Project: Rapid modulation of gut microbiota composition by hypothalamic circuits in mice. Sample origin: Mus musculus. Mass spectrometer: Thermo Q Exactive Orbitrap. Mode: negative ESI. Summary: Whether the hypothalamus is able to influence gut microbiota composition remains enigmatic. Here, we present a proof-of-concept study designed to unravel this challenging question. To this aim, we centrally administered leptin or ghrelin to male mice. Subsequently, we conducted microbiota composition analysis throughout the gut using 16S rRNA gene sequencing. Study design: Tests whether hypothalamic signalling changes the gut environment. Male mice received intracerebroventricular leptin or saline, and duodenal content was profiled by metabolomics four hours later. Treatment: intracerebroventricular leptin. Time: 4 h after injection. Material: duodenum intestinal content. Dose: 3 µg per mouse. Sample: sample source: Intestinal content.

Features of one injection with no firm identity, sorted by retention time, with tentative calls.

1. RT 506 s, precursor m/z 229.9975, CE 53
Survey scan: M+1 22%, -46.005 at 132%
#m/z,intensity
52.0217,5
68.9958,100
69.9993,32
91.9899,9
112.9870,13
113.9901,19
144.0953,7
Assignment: Ion formula probably C4H3F6O4-. The selected precursor is its M+1 isotope peak.

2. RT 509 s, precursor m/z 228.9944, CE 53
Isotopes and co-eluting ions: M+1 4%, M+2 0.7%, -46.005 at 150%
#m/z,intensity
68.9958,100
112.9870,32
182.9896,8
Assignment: Ion formula probably C4H3F6O4-.
Fragment ions: 182.9896: C3HF6O2- | 68.9958: CF3-

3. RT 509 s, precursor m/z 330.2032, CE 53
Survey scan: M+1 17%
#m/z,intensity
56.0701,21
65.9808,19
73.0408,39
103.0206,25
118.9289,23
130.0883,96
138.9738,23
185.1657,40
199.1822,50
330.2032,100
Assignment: Ion formula probably C15H28N3O5-. A better scan would help confirm this.
Ranked candidates for C15H29N3O5 [M-H]-: Ser-Ile-Leu, CCC(C)C(NC(=O)C(N)CO)C(=O)NC(CC(C)C)C(=O)O 0.11 | Ser-Ile-Ile, CCC(C)C(NC(=O)C(NC(=O)C(N)CO)C(C)CC)C(=O)O 0.06 | Thr-Val-Leu, CC(C)CC(NC(=O)C(NC(=O)C(N)C(C)O)C(C)C)C(=O)O 0.05 | Ser-Leu-Leu, CC(C)CC(NC(=O)C(CC(C)C)NC(=O)C(N)CO)C(=O)O 0.05 | Ile-Ser-Ile, CCC(C)C(N)C(=O)NC(CO)C(=O)NC(C(=O)O)C(C)CC 0.04 | not listed 0.69
Fragment ions: 330.2032: C15H28N3O5- (precursor) | 199.1822: C11H23N2O- | 185.1657: C10H21N2O- | 130.0883: C6H12NO2- | 73.0408: C2H5N2O-

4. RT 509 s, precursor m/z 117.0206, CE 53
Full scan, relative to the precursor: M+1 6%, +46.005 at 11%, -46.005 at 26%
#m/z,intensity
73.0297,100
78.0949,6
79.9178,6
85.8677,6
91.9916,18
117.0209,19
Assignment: Composition C5HN4-; not identified further. This ion alone may not settle the call.

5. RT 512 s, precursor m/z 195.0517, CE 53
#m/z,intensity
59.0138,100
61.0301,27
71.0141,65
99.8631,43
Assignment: Ion formula probably C6H11O7-. This ion alone may not settle the call. The spectrum may be mixed.
Fragment ions: 71.0141: C3H3O2- | 61.0301: C2H5O2- | 59.0138: C2H3O2-

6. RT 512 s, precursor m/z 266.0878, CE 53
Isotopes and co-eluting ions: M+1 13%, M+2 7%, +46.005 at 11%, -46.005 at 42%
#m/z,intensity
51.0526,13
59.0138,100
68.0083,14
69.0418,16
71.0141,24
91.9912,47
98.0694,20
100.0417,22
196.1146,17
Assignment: Ion formula probably C9H16NO8-. A better scan would help confirm this.
Fragment ions: 71.0141: C3H3O2- | 59.0138: C2H3O2-

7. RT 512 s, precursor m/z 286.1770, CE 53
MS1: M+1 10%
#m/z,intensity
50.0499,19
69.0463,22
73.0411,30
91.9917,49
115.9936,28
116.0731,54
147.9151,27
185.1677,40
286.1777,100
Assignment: Composition C13H24N3O4-; not identified further. A better scan would help confirm this.

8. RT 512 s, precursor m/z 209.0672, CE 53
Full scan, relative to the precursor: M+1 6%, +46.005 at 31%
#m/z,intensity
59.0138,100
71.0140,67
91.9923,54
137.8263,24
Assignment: C7H13O7-; most likely C7H14O7 as [M-H]-. No structure assigned.
Fragment ions: 71.0140: C3H3O2- | 59.0138: C2H3O2-
